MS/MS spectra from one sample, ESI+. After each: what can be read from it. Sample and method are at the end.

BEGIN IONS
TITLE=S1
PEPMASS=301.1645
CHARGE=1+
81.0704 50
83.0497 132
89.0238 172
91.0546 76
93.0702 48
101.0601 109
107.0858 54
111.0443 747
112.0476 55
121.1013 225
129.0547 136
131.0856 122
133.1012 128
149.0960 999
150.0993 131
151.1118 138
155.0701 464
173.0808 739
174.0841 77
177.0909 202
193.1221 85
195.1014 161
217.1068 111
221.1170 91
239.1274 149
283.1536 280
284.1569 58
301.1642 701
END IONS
Ion formula probably C15H25O6+. Elutes at 3.5 min.
Annotated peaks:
- 81.0704 = C6H9+
- 83.0497 = C5H7O+
- 89.0238 = C3H5O3+
- 91.0546 = C7H7+
- 93.0702 = C7H9+
- 101.0601 = C5H9O2+
- 107.0858 = C8H11+
- 111.0443 = C6H7O2+
- 121.1013 = C9H13+
- 129.0547 = C6H9O3+
- 131.0856 = C10H11+
- 149.0960 = C10H13O+
- 151.1118 = C10H15O+
- 193.1221 = C12H17O2+
- 195.1014 = C11H15O3+
- 217.1068 = C10H17O5+ loss of C5H8O
- 221.1170 = C13H17O3+ loss of C2H8O3
- 239.1274 = C13H19O4+ loss of C2H6O2
- 283.1536 = C15H23O5+ loss of H2O
- 301.1642 = precursor

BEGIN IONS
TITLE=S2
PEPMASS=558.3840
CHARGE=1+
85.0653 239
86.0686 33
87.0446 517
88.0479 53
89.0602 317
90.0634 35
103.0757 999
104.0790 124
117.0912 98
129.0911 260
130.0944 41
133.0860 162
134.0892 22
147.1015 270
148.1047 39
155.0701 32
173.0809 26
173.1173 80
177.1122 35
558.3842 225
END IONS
Likely formula C26H52O11 ([M+NH4]+, ion C26H56NO11+). This scan alone may not settle the call. Elutes at 3.5 min.
Annotated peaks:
- 85.0653 = C5H9O+
- 87.0446 = C4H7O2+
- 89.0602 = C4H9O2+
- 103.0757 = C5H11O2+
- 117.0912 = C6H13O2+
- 129.0911 = C7H13O2+
- 147.1015 = C7H15O3+
- 173.1173 = C9H17O3+
- 558.3842 = precursor
Candidates, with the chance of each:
- 0.06 COCCOCCOCCOCCOCCOCCOCCOCCOCCCCC(=O)OC(C)(C)C as [M+NH4]+ (in silico)
- 0.05 CCCNCCOCCOCCOCCOCCOCCOCCOCCOCCOCCOCCOC as [M+H]+
- 0.89 something else

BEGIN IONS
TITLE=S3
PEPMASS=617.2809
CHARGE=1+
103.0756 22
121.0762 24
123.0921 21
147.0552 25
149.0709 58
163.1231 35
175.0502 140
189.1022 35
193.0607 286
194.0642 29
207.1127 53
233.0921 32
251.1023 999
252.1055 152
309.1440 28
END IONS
Ion formula probably C30H41N4O10+. Likely class: Benzene and substituted derivatives. Elutes at 3.5 min.
Annotated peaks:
- 149.0709 = C8H9N2O+
- 175.0502 = C9H7N2O2+
- 193.0607 = C9H9N2O3+
- 207.1127 = C11H15N2O2+
- 251.1023 = C12H15N2O4+

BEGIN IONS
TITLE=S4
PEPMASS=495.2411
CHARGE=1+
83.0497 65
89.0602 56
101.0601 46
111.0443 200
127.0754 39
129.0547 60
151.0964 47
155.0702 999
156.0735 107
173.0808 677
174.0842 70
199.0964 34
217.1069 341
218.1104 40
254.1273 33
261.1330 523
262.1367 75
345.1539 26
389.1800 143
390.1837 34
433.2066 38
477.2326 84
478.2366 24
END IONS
Ion formula probably C22H39O12+. Another ion of the same compound would help confirm this. Elutes at 3.4 min.
Annotated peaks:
- 83.0497 = C5H7O+
- 89.0602 = C4H9O2+
- 101.0601 = C5H9O2+
- 111.0443 = C6H7O2+
- 129.0547 = C6H9O3+
- 151.0964 = C6H15O4+
- 217.1069 = C10H17O5+
- 261.1330 = C12H21O6+
- 389.1800 = C18H29O9+
- 477.2326 = C22H37O11+ loss of H2O

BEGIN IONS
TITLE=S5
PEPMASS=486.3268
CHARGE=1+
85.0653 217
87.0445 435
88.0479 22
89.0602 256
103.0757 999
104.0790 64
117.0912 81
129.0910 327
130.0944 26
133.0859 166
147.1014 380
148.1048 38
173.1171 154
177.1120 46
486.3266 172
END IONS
[M+NH4]+ of C22H44O10; best candidate, uncertain: C=CCOCCOCCOCCOCCOCCOCCOCCOCCOCCOC. Likely class: Organooxygen compounds. Elutes at 3.4 min.
Annotated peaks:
- 85.0653 = C5H9O+
- 87.0445 = C4H7O2+
- 89.0602 = C4H9O2+
- 103.0757 = C5H11O2+
- 117.0912 = C6H13O2+
- 129.0910 = C7H13O2+
- 147.1014 = C7H15O3+
- 173.1171 = C9H17O3+
- 177.1120 = C8H17O4+
- 486.3266 = precursor
Candidates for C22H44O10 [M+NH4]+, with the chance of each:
- 0.61 C=CCOCCOCCOCCOCCOCCOCCOCCOCCOCCOC
- 0.39 something else

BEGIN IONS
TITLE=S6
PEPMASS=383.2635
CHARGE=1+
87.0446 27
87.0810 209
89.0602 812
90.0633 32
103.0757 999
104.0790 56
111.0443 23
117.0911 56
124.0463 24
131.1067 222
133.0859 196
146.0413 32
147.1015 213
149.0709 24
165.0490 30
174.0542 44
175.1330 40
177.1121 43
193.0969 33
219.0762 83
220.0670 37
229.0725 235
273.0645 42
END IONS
[M+H]+ of C18H38O8; best candidate, uncertain: CCCOCCOCCOCCOCCOCCOCCOCCOC. Elutes at 3.5 min.
Annotated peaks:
- 87.0810 = C5H11O+
- 89.0602 = C4H9O2+
- 103.0757 = C5H11O2+
- 117.0911 = C6H13O2+
- 131.1067 = C7H15O2+
- 147.1015 = C7H15O3+
- 177.1121 = C8H17O4+
Candidates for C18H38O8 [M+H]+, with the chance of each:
- 0.52 CCCOCCOCCOCCOCCOCCOCCOCCOC
- 0.13 COCCOCCOCCOCCOCCOCCOCCOC(C)C
- 0.35 something else

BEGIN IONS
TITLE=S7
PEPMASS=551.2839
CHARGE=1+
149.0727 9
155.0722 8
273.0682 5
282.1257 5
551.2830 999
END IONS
Likely formula C24H48O11 ([M+K]+, ion C24H48KO11+). Another ion of the same compound would help confirm this. Elutes at 3.5 min.
Annotated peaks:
- 149.0727 = C8H14K+
- 551.2830 = precursor

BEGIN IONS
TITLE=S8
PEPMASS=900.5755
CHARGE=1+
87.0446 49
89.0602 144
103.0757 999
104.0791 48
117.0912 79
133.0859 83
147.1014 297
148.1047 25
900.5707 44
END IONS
Likely formula C40H82O20 ([M+NH4]+, ion C40H86NO20+). Elutes at 3.5 min.
Annotated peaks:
- 87.0446 = C4H7O2+
- 89.0602 = C4H9O2+
- 103.0757 = C5H11O2+
- 117.0912 = C6H13O2+
- 147.1014 = C7H15O3+
- 900.5707 = precursor
Candidates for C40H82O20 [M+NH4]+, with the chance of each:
- 0.17 COCCOCCOCCOCCOCCOCCOCCOCCOCCOCCOCCOCCOCCOCCOCCOCCOCCOCCOCCOC (in silico)
- 0.83 something else

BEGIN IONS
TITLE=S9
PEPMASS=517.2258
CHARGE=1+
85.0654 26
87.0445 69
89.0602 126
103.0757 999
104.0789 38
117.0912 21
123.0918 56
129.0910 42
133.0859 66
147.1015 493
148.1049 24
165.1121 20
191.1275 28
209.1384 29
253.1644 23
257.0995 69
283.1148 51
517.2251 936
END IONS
By mass alone: 89.0602 C4H9O2+, 87.0445 C4H7O2+. Candidate ion formulas, none certain: C24H37O12+ (89% of fragment height); C19H37N2O14+ (93% of fragment height). Elutes at 3.4 min.

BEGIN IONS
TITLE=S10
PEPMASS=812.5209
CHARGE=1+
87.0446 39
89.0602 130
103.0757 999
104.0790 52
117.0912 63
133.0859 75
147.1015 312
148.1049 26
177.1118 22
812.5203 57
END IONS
[M+NH4]+ of C36H74O18; best candidate, uncertain: COCCOCCOCCOCCOCCOCCOCCOCCOCCOCCOCCOCCOCCOCCOCCOCCOCCOC. Likely class: Organooxygen compounds. Elutes at 3.4 min.
Annotated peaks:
- 89.0602 = C4H9O2+
- 103.0757 = C5H11O2+
- 117.0912 = C6H13O2+
- 147.1015 = C7H15O3+
- 812.5203 = precursor
Candidates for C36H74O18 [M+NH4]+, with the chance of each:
- 0.58 COCCOCCOCCOCCOCCOCCOCCOCCOCCOCCOCCOCCOCCOCCOCCOCCOCCOC
- 0.05 COCCOCCOCCOCCOCCOCC(COCCOCCOCCOCCOCCOC)OCCOCCOCCOCCOCCOC
- 0.37 something else

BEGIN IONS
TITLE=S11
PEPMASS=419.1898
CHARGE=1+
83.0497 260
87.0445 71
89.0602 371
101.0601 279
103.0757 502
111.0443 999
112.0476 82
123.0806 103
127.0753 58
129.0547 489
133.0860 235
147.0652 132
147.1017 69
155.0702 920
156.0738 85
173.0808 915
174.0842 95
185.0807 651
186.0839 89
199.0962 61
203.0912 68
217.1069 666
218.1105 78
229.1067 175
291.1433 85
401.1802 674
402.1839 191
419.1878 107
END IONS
Likely formula C19H30O10 ([M+H]+, ion C19H31O10+). Elutes at 3.6 min.
Annotated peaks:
- 83.0497 = C5H7O+
- 87.0445 = C4H7O2+
- 89.0602 = C4H9O2+
- 101.0601 = C5H9O2+
- 103.0757 = C5H11O2+
- 111.0443 = C6H7O2+
- 123.0806 = C8H11O+
- 127.0753 = C7H11O2+
- 129.0547 = C6H9O3+
- 147.0652 = C6H11O4+
- 147.1017 = C7H15O3+
- 185.0807 = C9H13O4+
- 199.0962 = C10H15O4+
- 203.0912 = C9H15O5+
- 217.1069 = C10H17O5+
- 229.1067 = C11H17O5+
- 291.1433 = C13H23O7+
- 401.1802 = C19H29O9+ loss of H2O
- 419.1878 = precursor

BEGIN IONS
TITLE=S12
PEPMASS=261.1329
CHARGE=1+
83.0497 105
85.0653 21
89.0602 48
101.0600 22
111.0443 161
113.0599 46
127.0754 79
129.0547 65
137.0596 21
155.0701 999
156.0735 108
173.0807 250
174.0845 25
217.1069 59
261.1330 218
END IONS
Ion formula probably C12H21O6+. Possibly formed in the source. Elutes at 3.5 min.
Annotated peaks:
- 83.0497 = C5H7O+
- 89.0602 = C4H9O2+
- 111.0443 = C6H7O2+
- 113.0599 = C6H9O2+
- 127.0754 = C7H11O2+
- 129.0547 = C6H9O3+
- 217.1069 = C10H17O5+ loss of C2H4O
- 261.1330 = precursor

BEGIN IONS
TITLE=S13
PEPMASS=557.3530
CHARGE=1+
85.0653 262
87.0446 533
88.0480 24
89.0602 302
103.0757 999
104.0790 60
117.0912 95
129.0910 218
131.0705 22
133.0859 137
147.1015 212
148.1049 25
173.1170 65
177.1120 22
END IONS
[M+H]+ of C26H52O12; best candidate, uncertain: C=CCOCCOCCOCCOCCOCCOCCOCCOCCOCCOCCOCCOC. Likely class: Organooxygen compounds. Elutes at 3.5 min.
Annotated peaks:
- 85.0653 = C5H9O+
- 87.0446 = C4H7O2+
- 89.0602 = C4H9O2+
- 103.0757 = C5H11O2+
- 117.0912 = C6H13O2+
- 129.0910 = C7H13O2+
- 147.1015 = C7H15O3+
- 173.1170 = C9H17O3+
Candidates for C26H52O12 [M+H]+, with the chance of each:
- 0.61 C=CCOCCOCCOCCOCCOCCOCCOCCOCCOCCOCCOCCOC
- 0.06 COCCOCCOCCOCCOCCOCCOCCOCCOCCOCCOC1CCCCO1
- 0.03 C=COCCCOCCOCCOCCOCCOCCOCCOCCOCCOCCOCCOC
- 0.30 something else

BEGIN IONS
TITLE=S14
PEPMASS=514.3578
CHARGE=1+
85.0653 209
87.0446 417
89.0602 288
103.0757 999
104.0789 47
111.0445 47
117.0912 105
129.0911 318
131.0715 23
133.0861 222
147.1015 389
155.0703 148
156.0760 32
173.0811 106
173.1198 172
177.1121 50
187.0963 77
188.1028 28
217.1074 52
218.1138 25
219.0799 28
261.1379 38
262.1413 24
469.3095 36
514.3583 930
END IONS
By mass alone: 89.0602 C4H9O2+, 87.0446 C4H7O2+. Commonly read as 89.0602 (polyethylene glycol unit), though other structures fit. Candidate ion formulas, none certain: C24H52NO10+ (92% of fragment height). Elutes at 3.4 min.

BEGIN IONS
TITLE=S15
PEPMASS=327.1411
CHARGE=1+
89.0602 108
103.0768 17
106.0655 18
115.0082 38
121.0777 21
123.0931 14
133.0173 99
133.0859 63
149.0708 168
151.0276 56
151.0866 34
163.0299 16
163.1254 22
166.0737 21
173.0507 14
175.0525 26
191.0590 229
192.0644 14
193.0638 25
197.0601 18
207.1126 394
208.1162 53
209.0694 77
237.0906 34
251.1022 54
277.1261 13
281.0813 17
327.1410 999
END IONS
Likely calcium adduct ion: CaC14H27N2O2S+. Elutes at 3.5 min.

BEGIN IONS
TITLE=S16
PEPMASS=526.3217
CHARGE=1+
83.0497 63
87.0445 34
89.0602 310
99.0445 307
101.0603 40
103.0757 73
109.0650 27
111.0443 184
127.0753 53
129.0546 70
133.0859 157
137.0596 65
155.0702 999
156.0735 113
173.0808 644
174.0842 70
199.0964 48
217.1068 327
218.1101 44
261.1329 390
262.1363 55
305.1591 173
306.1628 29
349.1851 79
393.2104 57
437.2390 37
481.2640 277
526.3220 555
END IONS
Ion formula probably C24H48NO11+. Elutes at 3.4 min.
Annotated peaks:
- 83.0497 = C5H7O+
- 89.0602 = C4H9O2+
- 99.0445 = C5H7O2+
- 101.0603 = C5H9O2+
- 103.0757 = C5H11O2+
- 111.0443 = C6H7O2+
- 127.0753 = C7H11O2+
- 129.0546 = C6H9O3+
- 137.0596 = C8H9O2+
- 199.0964 = C10H15O4+
- 217.1068 = C10H17O5+
- 261.1329 = C12H21O6+
- 305.1591 = C14H25O7+
- 349.1851 = C16H29O8+
- 393.2104 = C18H33O9+
- 481.2640 = C22H41O11+ loss of C2H7N
- 526.3220 = precursor

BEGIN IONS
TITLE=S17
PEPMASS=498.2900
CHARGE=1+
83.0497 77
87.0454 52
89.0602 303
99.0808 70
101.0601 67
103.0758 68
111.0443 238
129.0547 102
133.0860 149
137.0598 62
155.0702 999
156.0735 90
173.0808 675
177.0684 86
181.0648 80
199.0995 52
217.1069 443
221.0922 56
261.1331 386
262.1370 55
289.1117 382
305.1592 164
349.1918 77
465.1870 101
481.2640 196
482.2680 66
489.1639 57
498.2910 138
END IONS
Likely formula C22H40O11 ([M+NH4]+, ion C22H44NO11+). Elutes at 3.5 min.
Annotated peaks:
- 83.0497 = C5H7O+
- 87.0454 = C4H7O2+
- 89.0602 = C4H9O2+
- 99.0808 = C6H11O+
- 101.0601 = C5H9O2+
- 103.0758 = C5H11O2+
- 111.0443 = C6H7O2+
- 129.0547 = C6H9O3+
- 137.0598 = C8H9O2+
- 177.0684 = C14H9+
- 181.0648 = C13H9O+
- 217.1069 = C10H17O5+
- 261.1331 = C12H21O6+
- 289.1117 = C9H21O10+
- 305.1592 = C14H25O7+
- 481.2640 = C22H41O11+ loss of NH3
- 498.2910 = precursor

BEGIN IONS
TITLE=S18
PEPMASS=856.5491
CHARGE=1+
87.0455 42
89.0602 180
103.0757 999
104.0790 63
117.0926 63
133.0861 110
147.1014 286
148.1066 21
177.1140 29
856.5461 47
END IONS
[M+NH4]+ of C38H78O19; best candidate, uncertain: COCCOCCOCCOCCOCCOCCOCCOCCOCCOCCOCCOCCOCCOCCOCCOCCOCCOCCOC. Elutes at 3.5 min.
Annotated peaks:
- 87.0455 = C4H7O2+
- 89.0602 = C4H9O2+
- 103.0757 = C5H11O2+
- 117.0926 = C6H13O2+
- 147.1014 = C7H15O3+
- 856.5461 = precursor
Candidates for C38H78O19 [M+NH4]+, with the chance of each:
- 0.66 COCCOCCOCCOCCOCCOCCOCCOCCOCCOCCOCCOCCOCCOCCOCCOCCOCCOCCOC
- 0.34 something else

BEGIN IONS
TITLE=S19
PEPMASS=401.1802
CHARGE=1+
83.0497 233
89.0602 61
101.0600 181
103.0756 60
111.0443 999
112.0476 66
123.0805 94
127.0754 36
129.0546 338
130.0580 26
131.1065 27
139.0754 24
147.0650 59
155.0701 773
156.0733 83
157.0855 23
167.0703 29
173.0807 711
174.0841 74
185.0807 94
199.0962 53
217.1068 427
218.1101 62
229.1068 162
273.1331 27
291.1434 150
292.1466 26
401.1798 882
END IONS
Likely magnesium adduct ion: MgC13H33N2O8S+. Elutes at 3.5 min.

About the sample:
Organism or sample type: Homo sapiens
Mass spectrometer: Q Exactive
Preparation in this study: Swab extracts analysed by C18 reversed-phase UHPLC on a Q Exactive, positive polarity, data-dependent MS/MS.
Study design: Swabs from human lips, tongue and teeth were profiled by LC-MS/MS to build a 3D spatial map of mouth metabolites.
Method: C18 RP-UHPLC, Q Exactive, positive mode
Material: mouth swab
Dataset: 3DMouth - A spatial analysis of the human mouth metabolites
Tags: Human, Swab, Mouth, Teeth
Repository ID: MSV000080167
